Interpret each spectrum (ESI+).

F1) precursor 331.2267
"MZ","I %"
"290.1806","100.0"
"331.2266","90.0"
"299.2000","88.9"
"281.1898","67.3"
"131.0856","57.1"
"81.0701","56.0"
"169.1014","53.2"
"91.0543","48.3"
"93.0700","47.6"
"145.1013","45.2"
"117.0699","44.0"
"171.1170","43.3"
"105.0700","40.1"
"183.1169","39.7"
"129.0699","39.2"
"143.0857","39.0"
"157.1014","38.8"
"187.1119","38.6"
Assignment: The ion is C21H31O3+. Estimated probability 1.00. RT = 10.4 min.
Peaks:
m/z 81.0701 C6H9+
m/z 91.0543 C7H7+
m/z 93.0700 C7H9+
m/z 105.0700 C8H9+
m/z 117.0699 C9H9+
m/z 129.0699 C10H9+
m/z 131.0856 C10H11+
m/z 143.0857 C11H11+
m/z 145.1013 C11H13+
m/z 157.1014 C12H13+
m/z 169.1014 C13H13+
m/z 171.1170 C13H15+
m/z 183.1169 C14H15+
m/z 187.1119 C13H15O+
m/z 281.1898 C20H25O+ (loss of CH6O2)
m/z 299.2000 C20H27O2+ (loss of CH4O)
m/z 331.2266 C21H31O3+ precursor

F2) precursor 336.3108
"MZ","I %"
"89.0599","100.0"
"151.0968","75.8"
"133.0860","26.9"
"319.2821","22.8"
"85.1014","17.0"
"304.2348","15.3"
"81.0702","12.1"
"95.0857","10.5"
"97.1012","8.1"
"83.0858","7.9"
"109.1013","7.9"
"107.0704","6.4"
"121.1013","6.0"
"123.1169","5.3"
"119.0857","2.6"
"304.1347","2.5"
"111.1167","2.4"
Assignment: Likely Triethylene Glycol Monododecyl Ether, CCCCCCCCCCCCOCCOCCOCCO or a close isomer (C18H38O4, [M+NH4]+). Class: Organooxygen compounds. Estimated probability 0.70. RT = 11.0 min.
Candidates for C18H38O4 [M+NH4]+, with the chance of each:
Triethylene Glycol Monododecyl Ether, CCCCCCCCCCCCOCCOCCOCCO (70%)
2-[2-[2-(10-methylundecoxy)ethoxy]ethoxy]ethanol, CC(C)CCCCCCCCCOCCOCCOCCO (6%)
2-[2-[2-(3-methylundecoxy)ethoxy]ethoxy]ethanol, CCCCCCCCC(C)CCOCCOCCOCCO (5%)
2-[2-[2-(9-methylundecoxy)ethoxy]ethoxy]ethanol, CCC(C)CCCCCCCCOCCOCCOCCO (4%)
2-[2-[2-(5-methylundecoxy)ethoxy]ethoxy]ethanol, CCCCCCC(C)CCCCOCCOCCOCCO (3%)
other (12%)
Peaks:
m/z 81.0702 C6H9+
m/z 83.0858 C6H11+
m/z 85.1014 C6H13+
m/z 95.0857 C7H11+
m/z 97.1012 C7H13+
m/z 107.0704 C4H11O3+
m/z 109.1013 C8H13+
m/z 121.1013 C9H13+
m/z 123.1169 C9H15+
m/z 151.0968 C6H15O4+

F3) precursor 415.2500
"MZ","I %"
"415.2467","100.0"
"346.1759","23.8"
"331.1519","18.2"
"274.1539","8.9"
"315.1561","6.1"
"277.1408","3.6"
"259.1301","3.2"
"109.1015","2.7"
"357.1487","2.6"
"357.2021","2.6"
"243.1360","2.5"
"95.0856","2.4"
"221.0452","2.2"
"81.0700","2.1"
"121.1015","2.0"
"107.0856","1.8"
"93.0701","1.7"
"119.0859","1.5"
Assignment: Low-mass fragments fit 121.1015 C9H13+, 119.0859 C9H11+, 109.1015 C8H13+, 107.0856 C8H11+, 95.0856 C7H11+, 93.0701 C7H9+, 81.0700 C6H9+. RT = 10.5 min

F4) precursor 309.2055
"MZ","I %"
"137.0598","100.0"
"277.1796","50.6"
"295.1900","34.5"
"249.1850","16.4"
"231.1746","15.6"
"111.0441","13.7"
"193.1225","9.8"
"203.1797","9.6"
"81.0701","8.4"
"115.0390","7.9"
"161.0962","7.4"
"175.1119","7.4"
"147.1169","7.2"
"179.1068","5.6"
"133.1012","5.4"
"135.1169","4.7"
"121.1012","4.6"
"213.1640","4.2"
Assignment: Ion C18H29O4+, likely [M+H]+ of C18H28O4; structure open. Estimated probability 0.80. RT = 10.0 min.
Peaks:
m/z 81.0701 C6H9+
m/z 111.0441 C6H7O2+
m/z 115.0390 C5H7O3+
m/z 121.1012 C9H13+
m/z 133.1012 C10H13+
m/z 135.1169 C10H15+
m/z 137.0598 C8H9O2+
m/z 147.1169 C11H15+
m/z 161.0962 C11H13O+
m/z 175.1119 C12H15O+
m/z 179.1068 C11H15O2+
m/z 193.1225 C12H17O2+
m/z 203.1797 C15H23+
m/z 213.1640 C16H21+ (loss of C2H8O4)
m/z 231.1746 C16H23O+ (loss of C2H6O3)
m/z 249.1850 C16H25O2+ (loss of C2H4O2)
m/z 277.1796 C17H25O3+ (loss of CH4O)
m/z 295.1900 C17H27O4+ (loss of CH2)

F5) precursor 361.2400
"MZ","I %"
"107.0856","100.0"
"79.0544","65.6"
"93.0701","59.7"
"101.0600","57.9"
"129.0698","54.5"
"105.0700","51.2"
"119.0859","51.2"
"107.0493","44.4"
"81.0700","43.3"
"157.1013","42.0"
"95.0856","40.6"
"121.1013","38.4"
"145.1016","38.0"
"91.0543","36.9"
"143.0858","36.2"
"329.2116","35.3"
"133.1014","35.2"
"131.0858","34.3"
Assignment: Tentative formulas, best first: C19H37O4S+ 0.28. Low-mass fragments fit 157.1013 C12H13+, 145.1016 C11H13+, 143.0858 C11H11+, 133.1014 C10H13+, 131.0858 C10H11+, 129.0698 C10H9+, 121.1013 C9H13+, 119.0859 C9H11+, 107.0856 C8H11+, 107.0493 C7H7O+, 105.0700 C8H9+, 101.0600 C5H9O2+, 95.0856 C7H11+, 93.0701 C7H9+, 91.0543 C7H7+, 81.0700 C6H9+, 79.0544 C6H7+. Possible markers: 91.0543 (benzyl or tropylium). RT = 10.8 min

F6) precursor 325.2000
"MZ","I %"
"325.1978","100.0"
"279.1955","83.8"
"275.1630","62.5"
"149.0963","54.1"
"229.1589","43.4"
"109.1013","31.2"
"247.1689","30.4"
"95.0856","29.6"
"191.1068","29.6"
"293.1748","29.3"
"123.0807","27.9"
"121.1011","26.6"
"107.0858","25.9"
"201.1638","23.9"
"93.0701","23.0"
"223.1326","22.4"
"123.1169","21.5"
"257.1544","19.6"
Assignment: Precursor loses CH4O to 293.1748, CH2O2 to 279.1955. Low-mass fragments fit 149.0963 C10H13O+, 123.1169 C9H15+, 123.0807 C8H11O+, 121.1011 C9H13+, 109.1013 C8H13+, 107.0858 C8H11+, 95.0856 C7H11+, 93.0701 C7H9+. RT = 10.0 min

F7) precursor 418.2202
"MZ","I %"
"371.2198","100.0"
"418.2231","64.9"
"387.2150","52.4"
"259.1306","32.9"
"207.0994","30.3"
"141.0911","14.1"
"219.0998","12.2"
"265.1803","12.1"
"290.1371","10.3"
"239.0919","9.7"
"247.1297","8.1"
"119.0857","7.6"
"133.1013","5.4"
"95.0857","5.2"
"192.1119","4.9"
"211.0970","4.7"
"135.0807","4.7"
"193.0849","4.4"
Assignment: Low-mass fragments fit 141.0911 C8H13O2+, 133.1013 C10H13+, 119.0857 C9H11+, 95.0857 C7H11+. RT = 9.9 min

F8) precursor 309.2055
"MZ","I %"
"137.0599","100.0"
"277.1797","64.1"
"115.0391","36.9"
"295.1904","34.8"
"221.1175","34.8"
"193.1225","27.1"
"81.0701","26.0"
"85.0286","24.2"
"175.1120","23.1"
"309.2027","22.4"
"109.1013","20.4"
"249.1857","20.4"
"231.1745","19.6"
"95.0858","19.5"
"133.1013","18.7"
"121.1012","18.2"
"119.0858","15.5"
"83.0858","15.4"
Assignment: Ion C18H29O4+, likely [M+H]+ of C18H28O4; structure open. Estimated probability 0.76. RT = 10.7 min.
Peaks:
m/z 81.0701 C6H9+
m/z 83.0858 C6H11+
m/z 85.0286 C4H5O2+
m/z 95.0858 C7H11+
m/z 109.1013 C8H13+
m/z 115.0391 C5H7O3+
m/z 119.0858 C9H11+
m/z 121.1012 C9H13+
m/z 133.1013 C10H13+
m/z 137.0599 C8H9O2+
m/z 175.1120 C12H15O+
m/z 193.1225 C12H17O2+
m/z 221.1175 C13H17O3+ (loss of C5H12O)
m/z 231.1745 C16H23O+ (loss of C2H6O3)
m/z 249.1857 C16H25O2+ (loss of C2H4O2)
m/z 277.1797 C17H25O3+ (loss of CH4O)
m/z 295.1904 C17H27O4+ (loss of CH2)

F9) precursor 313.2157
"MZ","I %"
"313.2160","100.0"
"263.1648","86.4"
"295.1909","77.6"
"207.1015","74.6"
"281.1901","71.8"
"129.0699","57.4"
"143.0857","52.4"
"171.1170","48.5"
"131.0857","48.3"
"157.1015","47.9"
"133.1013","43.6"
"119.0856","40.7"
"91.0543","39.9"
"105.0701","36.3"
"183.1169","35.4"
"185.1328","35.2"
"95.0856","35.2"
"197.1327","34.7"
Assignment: The ion is C21H29O2+. Estimated probability 0.99. RT = 10.0 min.
Peaks:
m/z 91.0543 C7H7+
m/z 95.0856 C7H11+
m/z 105.0701 C8H9+
m/z 119.0856 C9H11+
m/z 129.0699 C10H9+
m/z 131.0857 C10H11+
m/z 133.1013 C10H13+
m/z 143.0857 C11H11+
m/z 157.1015 C12H13+
m/z 171.1170 C13H15+
m/z 183.1169 C14H15+
m/z 185.1328 C14H17+
m/z 197.1327 C15H17+
m/z 281.1901 C20H25O+ (loss of CH4O)
m/z 313.2160 C21H29O2+ precursor

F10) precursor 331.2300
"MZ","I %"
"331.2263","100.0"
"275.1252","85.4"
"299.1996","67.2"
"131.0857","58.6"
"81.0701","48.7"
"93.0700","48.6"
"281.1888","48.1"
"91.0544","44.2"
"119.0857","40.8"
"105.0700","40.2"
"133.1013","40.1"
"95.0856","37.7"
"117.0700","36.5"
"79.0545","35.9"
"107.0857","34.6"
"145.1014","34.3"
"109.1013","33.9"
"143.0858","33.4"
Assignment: Low-mass fragments fit 131.0857 C10H11+, 119.0857 C9H11+, 117.0700 C9H9+, 109.1013 C8H13+, 107.0857 C8H11+, 105.0700 C8H9+, 95.0856 C7H11+, 93.0700 C7H9+, 91.0544 C7H7+, 81.0701 C6H9+, 79.0545 C6H7+. Possible markers: 91.0544 (benzyl or tropylium). RT = 10.5 min

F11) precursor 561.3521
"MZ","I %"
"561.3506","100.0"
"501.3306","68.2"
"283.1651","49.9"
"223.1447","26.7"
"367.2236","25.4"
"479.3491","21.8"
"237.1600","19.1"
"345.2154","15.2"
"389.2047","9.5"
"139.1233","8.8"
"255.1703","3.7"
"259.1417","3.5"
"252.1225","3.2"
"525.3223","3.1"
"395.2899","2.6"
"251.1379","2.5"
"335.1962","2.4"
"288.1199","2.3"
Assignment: Ion C29H50N2NaO7+, likely [M+Na]+ of C29H50N2O7; structure open. Another ion of the same compound would help confirm this. Estimated probability 0.71. RT = 10.9 min.
Peaks:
m/z 139.1233 C8H15N2+
m/z 223.1447 C12H19N2O2+
m/z 237.1600 C13H21N2O2+
m/z 252.1225 C13H18NO4+
m/z 255.1703 C13H23N2O3+
m/z 259.1417 C13H20N2NaO2+
m/z 283.1651 C14H23N2O4+
m/z 345.2154 C18H30N2NaO3+
m/z 389.2047 C19H30N2NaO5+
m/z 479.3491 C27H47N2O5+ (loss of C2H3NaO2)
m/z 501.3306 C27H46N2NaO5+ (loss of C2H4O2)
m/z 561.3506 C29H50N2NaO7+ precursor

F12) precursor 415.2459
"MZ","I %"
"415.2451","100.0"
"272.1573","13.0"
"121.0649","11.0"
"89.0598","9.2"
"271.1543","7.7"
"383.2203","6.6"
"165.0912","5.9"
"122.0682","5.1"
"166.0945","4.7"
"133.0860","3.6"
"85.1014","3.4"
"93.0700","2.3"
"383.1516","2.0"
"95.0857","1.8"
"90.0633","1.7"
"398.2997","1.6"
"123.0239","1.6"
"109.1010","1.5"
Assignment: Best ion formula, uncertain: C23H36NaO5+. Another ion of the same compound would help confirm this. Estimated probability 0.69. RT = 10.7 min.
Peaks:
m/z 85.1014 C6H13+
m/z 93.0700 C7H9+
m/z 95.0857 C7H11+
m/z 109.1010 C8H13+
m/z 121.0649 C8H9O+
m/z 165.0912 C10H13O2+
m/z 271.1543 C14H23O5+
m/z 383.2203 C22H32NaO4+ (loss of CH4O)
m/z 415.2451 C23H36NaO5+ precursor

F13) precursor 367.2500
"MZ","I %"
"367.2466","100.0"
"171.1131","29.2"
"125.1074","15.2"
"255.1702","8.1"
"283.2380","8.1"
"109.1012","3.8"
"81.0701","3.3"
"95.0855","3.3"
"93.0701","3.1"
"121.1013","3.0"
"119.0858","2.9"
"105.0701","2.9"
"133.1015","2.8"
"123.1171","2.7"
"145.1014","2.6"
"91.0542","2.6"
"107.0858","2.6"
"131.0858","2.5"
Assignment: Low-mass fragments fit 145.1014 C11H13+, 133.1015 C10H13+, 131.0858 C10H11+, 125.1074 C7H13N2+, 123.1171 C9H15+, 121.1013 C9H13+, 119.0858 C9H11+, 109.1012 C8H13+, 107.0858 C8H11+, 105.0701 C8H9+, 95.0855 C7H11+, 93.0701 C7H9+, 91.0542 C7H7+, 81.0701 C6H9+. RT = 10.5 min

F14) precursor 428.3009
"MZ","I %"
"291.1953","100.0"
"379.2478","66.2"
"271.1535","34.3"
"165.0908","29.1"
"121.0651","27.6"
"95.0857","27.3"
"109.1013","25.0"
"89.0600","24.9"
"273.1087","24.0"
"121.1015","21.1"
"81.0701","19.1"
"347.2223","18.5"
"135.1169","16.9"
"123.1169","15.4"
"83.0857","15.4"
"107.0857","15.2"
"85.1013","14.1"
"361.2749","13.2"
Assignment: Best ion formula, uncertain: C23H42NO6+. Estimated probability 0.83. RT = 10.9 min.
Peaks:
m/z 81.0701 C6H9+
m/z 83.0857 C6H11+
m/z 85.1013 C6H13+
m/z 95.0857 C7H11+
m/z 107.0857 C8H11+
m/z 109.1013 C8H13+
m/z 121.0651 C8H9O+
m/z 121.1015 C9H13+
m/z 123.1169 C9H15+
m/z 135.1169 C10H15+
m/z 165.0908 C10H13O2+
m/z 271.1535 C14H23O5+
m/z 347.2223 C21H31O4+ (loss of C2H11NO2)
m/z 379.2478 C22H35O5+ (loss of CH7NO)

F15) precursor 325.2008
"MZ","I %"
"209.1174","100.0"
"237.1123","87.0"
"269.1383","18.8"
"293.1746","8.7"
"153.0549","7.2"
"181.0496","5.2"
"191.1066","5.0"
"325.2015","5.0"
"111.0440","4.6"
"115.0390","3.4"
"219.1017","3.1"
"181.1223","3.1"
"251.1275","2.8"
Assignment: Ion C18H29O5+, likely [M+H]+ of C18H28O5; structure open. Estimated probability 0.84. RT = 10.1 min.
Peaks:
m/z 111.0440 C6H7O2+
m/z 153.0549 C8H9O3+
m/z 181.0496 C9H9O4+
m/z 191.1066 C12H15O2+
m/z 209.1174 C12H17O3+
m/z 237.1123 C13H17O4+ (loss of C5H12O)
m/z 269.1383 C14H21O5+ (loss of C4H8)
m/z 293.1746 C17H25O4+ (loss of CH4O)
m/z 325.2015 C18H29O5+ precursor

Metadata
Source: Pseudo-nitzschia delicatissima
Acquired on: Q-Exactive
Preparation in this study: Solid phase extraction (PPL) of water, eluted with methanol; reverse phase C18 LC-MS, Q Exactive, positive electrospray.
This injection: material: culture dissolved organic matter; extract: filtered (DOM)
Data set: Pseudonitzschia Metabolomes
